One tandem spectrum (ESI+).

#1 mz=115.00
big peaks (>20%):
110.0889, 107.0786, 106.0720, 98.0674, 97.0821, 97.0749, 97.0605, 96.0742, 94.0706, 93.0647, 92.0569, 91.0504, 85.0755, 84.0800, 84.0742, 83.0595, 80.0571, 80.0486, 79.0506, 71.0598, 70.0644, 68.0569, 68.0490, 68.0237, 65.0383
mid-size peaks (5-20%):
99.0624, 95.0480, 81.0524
Likely inorganic or metal-containing ion. A better scan would help confirm this. Estimated probability 0.78. Retention 43 s.

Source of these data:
Source given for the study: Water
Preparation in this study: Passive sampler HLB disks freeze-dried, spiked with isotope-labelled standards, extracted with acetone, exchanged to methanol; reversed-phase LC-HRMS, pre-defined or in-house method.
This injection: material: drinking water passive sampler extract; method: pre-defined method, reversed-phase LC-HRMS
Repository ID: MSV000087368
